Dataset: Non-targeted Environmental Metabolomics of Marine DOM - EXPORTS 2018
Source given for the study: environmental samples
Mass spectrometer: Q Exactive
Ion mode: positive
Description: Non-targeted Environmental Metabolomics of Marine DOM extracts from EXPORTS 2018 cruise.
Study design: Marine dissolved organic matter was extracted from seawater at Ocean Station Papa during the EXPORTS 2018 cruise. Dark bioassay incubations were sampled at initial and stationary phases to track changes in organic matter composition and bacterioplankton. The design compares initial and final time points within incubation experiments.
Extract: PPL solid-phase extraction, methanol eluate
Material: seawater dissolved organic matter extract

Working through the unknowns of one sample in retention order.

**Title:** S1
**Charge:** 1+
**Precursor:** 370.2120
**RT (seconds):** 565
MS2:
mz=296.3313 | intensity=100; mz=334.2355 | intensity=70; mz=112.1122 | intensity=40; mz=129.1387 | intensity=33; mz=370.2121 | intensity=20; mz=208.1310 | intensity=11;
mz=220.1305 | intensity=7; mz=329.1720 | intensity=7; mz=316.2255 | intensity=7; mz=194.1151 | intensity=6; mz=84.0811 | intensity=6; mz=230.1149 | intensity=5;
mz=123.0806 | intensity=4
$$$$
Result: Mass differences fit HCl to 334.2355. Small ions: 129.1387 C7H17N2+, 112.1122 C7H14N+, 84.0811 C5H10N+.

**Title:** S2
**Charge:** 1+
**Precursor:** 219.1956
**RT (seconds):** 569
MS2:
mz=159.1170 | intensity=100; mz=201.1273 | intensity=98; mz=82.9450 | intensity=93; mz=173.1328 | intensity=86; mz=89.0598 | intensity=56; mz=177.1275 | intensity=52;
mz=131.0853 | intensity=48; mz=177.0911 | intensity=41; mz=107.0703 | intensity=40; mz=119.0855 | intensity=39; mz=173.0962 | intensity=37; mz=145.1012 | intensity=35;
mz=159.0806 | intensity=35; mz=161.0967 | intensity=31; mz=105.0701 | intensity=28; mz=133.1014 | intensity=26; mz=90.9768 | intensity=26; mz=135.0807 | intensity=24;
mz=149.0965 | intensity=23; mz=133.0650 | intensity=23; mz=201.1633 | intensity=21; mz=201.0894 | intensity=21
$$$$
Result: Composition C12H27O3+; not identified further. This scan alone may not settle the call. Much of the strong signal is not assigned to this ion.

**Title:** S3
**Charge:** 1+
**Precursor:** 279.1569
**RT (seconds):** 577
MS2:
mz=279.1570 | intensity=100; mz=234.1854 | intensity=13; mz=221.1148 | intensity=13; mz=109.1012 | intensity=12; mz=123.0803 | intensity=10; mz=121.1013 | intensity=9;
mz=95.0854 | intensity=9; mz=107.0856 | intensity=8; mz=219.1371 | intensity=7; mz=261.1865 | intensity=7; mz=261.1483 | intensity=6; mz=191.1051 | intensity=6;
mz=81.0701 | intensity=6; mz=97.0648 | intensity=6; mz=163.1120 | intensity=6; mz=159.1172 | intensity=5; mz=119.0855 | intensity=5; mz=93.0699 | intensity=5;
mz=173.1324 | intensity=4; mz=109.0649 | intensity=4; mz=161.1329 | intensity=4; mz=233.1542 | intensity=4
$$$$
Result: C14H24NaO4+; most likely C14H24O4 as [M+Na]+. No structure assigned. This ion alone may not settle the call.
Fragment ions: 81.0701 = C6H9+ loss of C8H15NaO4; 93.0699 = C7H9+ loss of C7H15NaO4; 95.0854 = C7H11+ loss of C7H13NaO4; 97.0648 = C6H9O+ loss of C8H15NaO3; 107.0856 = C8H11+ loss of C6H13NaO4; 109.0649 = C7H9O+ loss of C7H15NaO3; 109.1012 = C8H13+ loss of C6H11NaO4; 119.0855 = C9H11+ loss of C5H13NaO4; 121.1013 = C9H13+ loss of C5H11NaO4; 159.1172 = C12H15+ loss of C2H9NaO4; 161.1329 = C12H17+ loss of C2H7NaO4; 163.1120 = C11H15O+ loss of C3H9NaO3; 173.1324 = C13H17+ loss of CH7NaO4; 191.1051 = C10H16NaO2+ loss of C4H8O2; 221.1148 = C11H18NaO3+ loss of C3H6O; 279.1570 = C14H24NaO4+ (precursor)

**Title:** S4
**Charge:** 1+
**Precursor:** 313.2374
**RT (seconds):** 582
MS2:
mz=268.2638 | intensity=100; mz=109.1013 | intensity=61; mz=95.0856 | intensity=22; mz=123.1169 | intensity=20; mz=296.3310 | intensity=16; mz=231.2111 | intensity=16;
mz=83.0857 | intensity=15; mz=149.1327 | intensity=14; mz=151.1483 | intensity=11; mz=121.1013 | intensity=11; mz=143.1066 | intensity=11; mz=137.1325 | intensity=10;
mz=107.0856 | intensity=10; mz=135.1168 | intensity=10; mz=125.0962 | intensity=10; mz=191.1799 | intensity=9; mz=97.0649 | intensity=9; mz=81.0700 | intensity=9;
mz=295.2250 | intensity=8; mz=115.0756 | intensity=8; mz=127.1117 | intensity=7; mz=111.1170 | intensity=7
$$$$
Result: C18H33O4+; most likely C18H32O4 as [M+H]+. No structure assigned.
Fragment ions: 81.0700 = C6H9+; 83.0857 = C6H11+; 95.0856 = C7H11+; 97.0649 = C6H9O+; 107.0856 = C8H11+; 109.1013 = C8H13+; 111.1170 = C8H15+; 115.0756 = C6H11O2+ loss of C12H22O2; 121.1013 = C9H13+ loss of C9H20O4; 123.1169 = C9H15+ loss of C9H18O4; 125.0962 = C8H13O+ loss of C10H20O3; 127.1117 = C8H15O+ loss of C10H18O3; 135.1168 = C10H15+ loss of C8H18O4; 137.1325 = C10H17+ loss of C8H16O4; 143.1066 = C8H15O2+ loss of C10H18O2; 149.1327 = C11H17+ loss of C7H16O4; 151.1483 = C11H19+ loss of C7H14O4; 191.1799 = C14H23+ loss of C4H10O4; 231.2111 = C17H27+ loss of CH6O4

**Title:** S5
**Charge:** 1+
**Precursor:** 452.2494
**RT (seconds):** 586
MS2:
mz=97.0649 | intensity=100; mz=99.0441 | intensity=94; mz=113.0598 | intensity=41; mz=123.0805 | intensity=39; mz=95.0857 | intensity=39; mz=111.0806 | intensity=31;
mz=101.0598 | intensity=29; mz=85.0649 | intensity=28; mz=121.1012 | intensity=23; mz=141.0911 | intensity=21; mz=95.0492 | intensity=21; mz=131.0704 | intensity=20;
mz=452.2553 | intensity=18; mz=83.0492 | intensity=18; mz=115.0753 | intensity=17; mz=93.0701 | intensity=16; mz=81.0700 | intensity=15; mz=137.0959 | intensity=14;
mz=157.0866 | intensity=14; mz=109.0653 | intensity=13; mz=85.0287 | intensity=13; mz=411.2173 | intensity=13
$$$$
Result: C20H38NO10+; most likely C20H34O10 as [M+NH4]+. No structure assigned.
Fragment ions: 81.0700 = C6H9+; 83.0492 = C5H7O+; 85.0287 = C4H5O2+; 85.0649 = C5H9O+; 93.0701 = C7H9+; 95.0492 = C6H7O+; 95.0857 = C7H11+; 97.0649 = C6H9O+; 99.0441 = C5H7O2+; 101.0598 = C5H9O2+; 109.0653 = C7H9O+; 111.0806 = C7H11O+; 113.0598 = C6H9O2+; 115.0753 = C6H11O2+; 121.1012 = C9H13+; 131.0704 = C6H11O3+; 137.0959 = C9H13O+; 141.0911 = C8H13O2+; 157.0866 = C8H13O3+

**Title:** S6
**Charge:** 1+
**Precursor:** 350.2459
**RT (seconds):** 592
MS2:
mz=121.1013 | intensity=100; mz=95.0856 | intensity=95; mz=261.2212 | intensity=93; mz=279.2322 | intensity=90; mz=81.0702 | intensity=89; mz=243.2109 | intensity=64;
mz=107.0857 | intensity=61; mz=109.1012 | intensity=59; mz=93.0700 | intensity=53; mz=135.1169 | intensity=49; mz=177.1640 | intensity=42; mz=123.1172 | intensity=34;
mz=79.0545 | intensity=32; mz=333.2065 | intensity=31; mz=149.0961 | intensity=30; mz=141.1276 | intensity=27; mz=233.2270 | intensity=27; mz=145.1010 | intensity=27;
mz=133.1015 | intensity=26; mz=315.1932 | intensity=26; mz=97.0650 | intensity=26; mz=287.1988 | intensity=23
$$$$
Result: Small ions: 149.0961 C10H13O+, 145.1010 C11H13+, 141.1276 C9H17O+, 135.1169 C10H15+, 133.1015 C10H13+, 123.1172 C9H15+, 121.1013 C9H13+, 109.1012 C8H13+, 107.0857 C8H11+, 97.0650 C6H9O+, 95.0856 C7H11+, 93.0700 C7H9+, 81.0702 C6H9+, 79.0545 C6H7+.

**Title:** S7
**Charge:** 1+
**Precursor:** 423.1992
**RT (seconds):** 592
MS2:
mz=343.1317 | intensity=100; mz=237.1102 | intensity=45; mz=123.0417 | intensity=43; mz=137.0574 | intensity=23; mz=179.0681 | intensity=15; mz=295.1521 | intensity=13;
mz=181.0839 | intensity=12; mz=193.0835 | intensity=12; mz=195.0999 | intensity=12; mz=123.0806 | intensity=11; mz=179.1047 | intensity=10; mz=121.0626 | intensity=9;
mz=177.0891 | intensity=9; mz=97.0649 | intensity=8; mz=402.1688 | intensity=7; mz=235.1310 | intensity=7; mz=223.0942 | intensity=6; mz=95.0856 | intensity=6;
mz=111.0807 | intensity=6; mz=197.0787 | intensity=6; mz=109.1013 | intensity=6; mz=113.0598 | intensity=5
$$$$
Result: C20H32NaO8+; most likely C20H32O8 as [M+Na]+. No structure assigned.
Fragment ions: 95.0856 = C7H11+; 97.0649 = C6H9O+; 109.1013 = C8H13+; 111.0807 = C7H11O+; 113.0598 = C6H9O2+; 121.0626 = C6H10NaO+; 123.0417 = C5H8NaO2+; 137.0574 = C6H10NaO2+; 177.0891 = C9H14NaO2+; 179.0681 = C8H12NaO3+; 179.1047 = C9H16NaO2+; 181.0839 = C8H14NaO3+; 193.0835 = C9H14NaO3+; 195.0999 = C9H16NaO3+; 197.0787 = C8H14NaO4+; 223.0942 = C10H16NaO4+; 235.1310 = C12H20NaO3+ loss of C8H12O5; 237.1102 = C11H18NaO4+ loss of C9H14O4; 295.1521 = C14H24NaO5+ loss of C6H8O3

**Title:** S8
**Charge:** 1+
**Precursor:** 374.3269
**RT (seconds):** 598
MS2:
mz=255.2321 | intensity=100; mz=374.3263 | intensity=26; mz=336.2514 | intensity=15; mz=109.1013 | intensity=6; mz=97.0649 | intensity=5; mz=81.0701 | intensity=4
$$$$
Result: Candidate ion formulas, none certain: C21H44NO4+ 0.76. If right, neutral C21H40O4, [M+NH4]+. Under C21H44NO4+: assigned ions: 255.2321 C16H31O2+, 109.1013 C8H13+, 97.0649 C6H9O+, 81.0701 C6H9+.

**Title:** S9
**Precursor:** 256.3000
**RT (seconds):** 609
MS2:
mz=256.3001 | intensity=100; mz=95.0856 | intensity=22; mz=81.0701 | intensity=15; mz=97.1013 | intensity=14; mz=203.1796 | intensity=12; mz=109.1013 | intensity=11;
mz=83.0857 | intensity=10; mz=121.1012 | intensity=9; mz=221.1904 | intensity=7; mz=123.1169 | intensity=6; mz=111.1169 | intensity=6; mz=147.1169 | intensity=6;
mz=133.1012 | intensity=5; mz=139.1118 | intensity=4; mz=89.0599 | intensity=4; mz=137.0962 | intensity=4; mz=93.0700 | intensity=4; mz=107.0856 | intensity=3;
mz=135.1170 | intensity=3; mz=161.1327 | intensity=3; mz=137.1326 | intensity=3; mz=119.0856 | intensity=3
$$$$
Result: Tentative composition C17H38N+. The call may need more than this one scan.

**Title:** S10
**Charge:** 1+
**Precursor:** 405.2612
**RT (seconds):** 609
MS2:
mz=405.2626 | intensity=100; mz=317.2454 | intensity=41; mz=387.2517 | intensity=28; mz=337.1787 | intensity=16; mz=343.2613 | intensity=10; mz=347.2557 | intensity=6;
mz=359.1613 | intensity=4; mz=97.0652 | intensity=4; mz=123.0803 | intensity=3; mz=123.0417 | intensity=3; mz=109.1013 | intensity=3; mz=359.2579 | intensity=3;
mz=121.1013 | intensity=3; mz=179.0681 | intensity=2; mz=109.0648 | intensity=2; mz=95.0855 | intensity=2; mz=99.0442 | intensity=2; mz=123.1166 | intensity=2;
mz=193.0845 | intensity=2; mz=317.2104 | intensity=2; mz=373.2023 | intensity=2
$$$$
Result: C22H38NaO5+; most likely C22H38O5 as [M+Na]+. No structure assigned.
Fragment ions: 95.0855 = C7H11+; 97.0652 = C6H9O+; 99.0442 = C5H7O2+; 109.0648 = C7H9O+; 109.1013 = C8H13+; 121.1013 = C9H13+; 123.0417 = C5H8NaO2+; 123.1166 = C9H15+; 179.0681 = C8H12NaO3+; 193.0845 = C9H14NaO3+; 317.2454 = C19H34NaO2+ loss of C3H4O3; 343.2613 = C21H36NaO2+ loss of CH2O3; 347.2557 = C20H36NaO3+ loss of C2H2O2; 387.2517 = C22H36NaO4+ loss of H2O; 405.2626 = C22H38NaO5+ (precursor)

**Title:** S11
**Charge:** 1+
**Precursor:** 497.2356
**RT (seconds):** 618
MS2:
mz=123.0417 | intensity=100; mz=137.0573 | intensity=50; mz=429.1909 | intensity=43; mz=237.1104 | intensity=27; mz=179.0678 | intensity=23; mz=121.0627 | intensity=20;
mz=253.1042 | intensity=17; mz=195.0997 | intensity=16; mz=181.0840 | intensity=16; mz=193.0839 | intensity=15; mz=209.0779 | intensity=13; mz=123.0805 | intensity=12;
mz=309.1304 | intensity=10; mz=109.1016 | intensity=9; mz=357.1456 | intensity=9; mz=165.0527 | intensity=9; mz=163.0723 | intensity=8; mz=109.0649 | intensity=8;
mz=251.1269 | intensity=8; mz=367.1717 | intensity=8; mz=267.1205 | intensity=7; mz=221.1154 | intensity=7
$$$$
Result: C23H38NaO10+; most likely C23H38O10 as [M+Na]+. No structure assigned.
Fragment ions: 109.0649 = C7H9O+; 109.1016 = C8H13+; 121.0627 = C6H10NaO+; 123.0417 = C5H8NaO2+; 137.0573 = C6H10NaO2+; 163.0723 = C8H12NaO2+; 165.0527 = C7H10NaO3+; 179.0678 = C8H12NaO3+; 181.0840 = C8H14NaO3+; 193.0839 = C9H14NaO3+; 195.0997 = C9H16NaO3+; 209.0779 = C9H14NaO4+; 221.1154 = C11H18NaO3+; 237.1104 = C11H18NaO4+; 253.1042 = C11H18NaO5+; 267.1205 = C12H20NaO5+; 309.1304 = C14H22NaO6+ loss of C9H16O4

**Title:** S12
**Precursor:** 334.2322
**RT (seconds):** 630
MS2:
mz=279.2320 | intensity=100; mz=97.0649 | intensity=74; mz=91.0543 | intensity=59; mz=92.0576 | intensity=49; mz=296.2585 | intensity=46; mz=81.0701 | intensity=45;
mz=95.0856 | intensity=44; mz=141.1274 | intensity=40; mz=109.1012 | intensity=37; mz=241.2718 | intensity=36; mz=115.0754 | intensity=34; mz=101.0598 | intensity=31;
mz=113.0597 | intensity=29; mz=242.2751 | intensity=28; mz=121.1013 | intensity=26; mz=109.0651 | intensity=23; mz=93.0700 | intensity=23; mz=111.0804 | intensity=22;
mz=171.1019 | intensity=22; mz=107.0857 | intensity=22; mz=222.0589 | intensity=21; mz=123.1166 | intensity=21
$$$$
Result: Small ions: 171.1019 C9H15O3+, 141.1274 C9H17O+, 123.1166 C9H15+, 121.1013 C9H13+, 115.0754 C6H11O2+, 113.0597 C6H9O2+, 111.0804 C7H11O+, 109.1012 C8H13+, 109.0651 C7H9O+, 107.0857 C8H11+, 101.0598 C5H9O2+, 97.0649 C6H9O+, 95.0856 C7H11+, 93.0700 C7H9+, 91.0543 C7H7+, 81.0701 C6H9+. Commonly read as 91.0543 (benzyl or tropylium), though other structures fit.

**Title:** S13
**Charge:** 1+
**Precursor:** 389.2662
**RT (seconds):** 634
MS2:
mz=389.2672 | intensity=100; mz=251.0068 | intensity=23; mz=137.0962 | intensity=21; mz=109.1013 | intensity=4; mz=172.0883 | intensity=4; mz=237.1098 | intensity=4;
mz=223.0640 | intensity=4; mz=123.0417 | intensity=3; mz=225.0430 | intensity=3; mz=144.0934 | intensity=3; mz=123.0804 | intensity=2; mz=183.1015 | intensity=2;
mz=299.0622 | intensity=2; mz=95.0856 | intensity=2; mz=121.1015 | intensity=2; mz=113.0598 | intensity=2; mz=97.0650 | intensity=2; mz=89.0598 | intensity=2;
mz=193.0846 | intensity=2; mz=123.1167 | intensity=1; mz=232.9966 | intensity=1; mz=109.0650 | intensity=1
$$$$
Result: Tentative composition C24H37O4+.

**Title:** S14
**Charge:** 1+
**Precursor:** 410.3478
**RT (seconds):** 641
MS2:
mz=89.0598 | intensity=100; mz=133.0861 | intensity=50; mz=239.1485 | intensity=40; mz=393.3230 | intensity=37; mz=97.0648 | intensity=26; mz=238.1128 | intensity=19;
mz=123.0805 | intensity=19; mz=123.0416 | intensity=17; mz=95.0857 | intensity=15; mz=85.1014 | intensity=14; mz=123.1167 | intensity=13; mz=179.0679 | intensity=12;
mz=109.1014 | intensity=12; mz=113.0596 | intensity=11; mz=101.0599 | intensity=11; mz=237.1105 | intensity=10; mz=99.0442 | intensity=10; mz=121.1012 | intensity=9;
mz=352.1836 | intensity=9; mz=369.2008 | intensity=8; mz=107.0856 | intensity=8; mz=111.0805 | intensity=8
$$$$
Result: C21H48NO6+; most likely C21H44O6 as [M+NH4]+. No structure assigned. Likely class: Organooxygen compounds.
Possible structures for C21H44O6 [M+NH4]+ (probability): 0.38 2-[2-[2-[2-(2-undecoxyethoxy)ethoxy]ethoxy]ethoxy]ethanol, CCCCCCCCCCCOCCOCCOCCOCCOCCO; 0.62 other
Fragment ions: 85.1014 = C6H13+; 95.0857 = C7H11+; 97.0648 = C6H9O+; 99.0442 = C5H7O2+; 101.0599 = C5H9O2+; 107.0856 = C8H11+; 109.1014 = C8H13+; 111.0805 = C7H11O+; 113.0596 = C6H9O2+; 121.1012 = C9H13+; 123.1167 = C9H15+; 239.1485 = C10H23O6+ loss of C11H25N

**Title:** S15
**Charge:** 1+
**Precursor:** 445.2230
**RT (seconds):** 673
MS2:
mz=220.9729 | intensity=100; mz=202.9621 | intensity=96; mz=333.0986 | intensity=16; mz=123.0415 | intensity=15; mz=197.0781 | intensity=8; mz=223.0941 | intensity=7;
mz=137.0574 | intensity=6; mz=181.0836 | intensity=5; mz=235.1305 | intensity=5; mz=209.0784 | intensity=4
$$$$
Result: C20H38NaO7S+; most likely C20H38O7S as [M+Na]+. No structure assigned. Likely class: Fatty Acyls.
Possible structures for C20H38O7S [M+Na]+ (probability): 0.38 Docusate, CCCCC(CC)COC(=O)CC(C(=O)OCC(CC)CCCC)S(=O)(=O)O; 0.04 1,4-di(octan-3-yloxy)-1,4-dioxobutane-2-sulfonic acid, CCCCCC(CC)OC(=O)CC(C(=O)OC(CC)CCCCC)S(=O)(=O)O; 0.03 1,4-dioctoxy-1,4-dioxobutane-2-sulfonic acid, CCCCCCCCOC(=O)CC(C(=O)OCCCCCCCC)S(=O)(=O)O; 0.03 CCCCC(CC)COC(=O)C(CC(=O)O)S(=O)(=O)OCC(CC)CCCC; 0.52 other
Fragment ions: 123.0415 = C5H8NaO2+; 137.0574 = C6H10NaO2+; 181.0836 = C8H14NaO3+; 197.0781 = C8H14NaO4+; 202.9621 = C4H4NaO6S+; 209.0784 = C9H14NaO4+; 220.9729 = C4H6NaO7S+; 223.0941 = C10H16NaO4+; 235.1305 = C12H20NaO3+; 333.0986 = C12H22NaO7S+ loss of C8H16

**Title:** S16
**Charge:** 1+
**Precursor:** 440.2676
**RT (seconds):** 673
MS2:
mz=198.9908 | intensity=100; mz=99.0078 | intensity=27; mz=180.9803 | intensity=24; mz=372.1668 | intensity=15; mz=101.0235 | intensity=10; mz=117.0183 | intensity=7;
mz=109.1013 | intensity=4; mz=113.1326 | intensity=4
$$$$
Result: Tentatively Docusate, CCCCC(CC)COC(=O)CC(C(=O)OCC(CC)CCCC)S(=O)(=O)O (C20H38O7S, [M+NH4]+). Likely class: Fatty Acyls.
Possible structures for C20H38O7S [M+NH4]+ (probability): 0.64 Docusate, CCCCC(CC)COC(=O)CC(C(=O)OCC(CC)CCCC)S(=O)(=O)O; 0.04 1,4-di(octan-3-yloxy)-1,4-dioxobutane-2-sulfonic acid, CCCCCC(CC)OC(=O)CC(C(=O)OC(CC)CCCCC)S(=O)(=O)O; 0.03 1,4-dioctoxy-1,4-dioxobutane-2-sulfonic acid, CCCCCCCCOC(=O)CC(C(=O)OCCCCCCCC)S(=O)(=O)O; 0.29 other
Fragment ions: 99.0078 = C4H3O3+; 101.0235 = C4H5O3+; 109.1013 = C8H13+; 113.1326 = C8H17+; 117.0183 = C4H5O4+; 180.9803 = C4H5O6S+; 198.9908 = C4H7O7S+

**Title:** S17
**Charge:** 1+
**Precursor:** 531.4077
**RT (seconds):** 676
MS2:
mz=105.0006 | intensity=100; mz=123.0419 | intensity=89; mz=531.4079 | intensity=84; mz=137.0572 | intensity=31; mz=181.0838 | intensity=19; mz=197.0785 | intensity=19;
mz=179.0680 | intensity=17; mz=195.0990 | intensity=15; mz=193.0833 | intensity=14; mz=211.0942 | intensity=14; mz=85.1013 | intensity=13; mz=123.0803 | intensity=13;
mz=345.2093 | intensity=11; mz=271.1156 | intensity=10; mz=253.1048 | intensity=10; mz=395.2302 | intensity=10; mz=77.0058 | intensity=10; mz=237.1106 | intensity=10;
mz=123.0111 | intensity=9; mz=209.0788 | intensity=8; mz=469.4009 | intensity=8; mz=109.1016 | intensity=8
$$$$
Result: C30H59O5S+; most likely C30H58O5S as [M+H]+. No structure assigned.

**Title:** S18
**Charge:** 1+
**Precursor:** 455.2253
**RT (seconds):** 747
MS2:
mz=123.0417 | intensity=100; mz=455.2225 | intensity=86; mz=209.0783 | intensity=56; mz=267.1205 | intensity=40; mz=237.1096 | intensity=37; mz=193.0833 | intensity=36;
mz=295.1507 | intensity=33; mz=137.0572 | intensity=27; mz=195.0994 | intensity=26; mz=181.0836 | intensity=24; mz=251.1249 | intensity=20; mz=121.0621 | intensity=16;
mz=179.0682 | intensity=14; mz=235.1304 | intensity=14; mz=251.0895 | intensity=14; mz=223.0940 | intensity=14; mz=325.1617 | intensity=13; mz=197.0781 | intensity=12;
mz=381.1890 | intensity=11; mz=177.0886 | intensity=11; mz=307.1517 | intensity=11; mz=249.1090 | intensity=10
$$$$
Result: Candidate ion formulas, none certain: C21H36NaO9+ 0.24.

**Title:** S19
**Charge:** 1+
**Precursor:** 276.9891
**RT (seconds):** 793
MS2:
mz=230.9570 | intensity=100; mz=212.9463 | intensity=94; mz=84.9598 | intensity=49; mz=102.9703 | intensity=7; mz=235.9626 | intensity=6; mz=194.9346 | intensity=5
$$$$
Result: Likely inorganic or metal-containing ion.
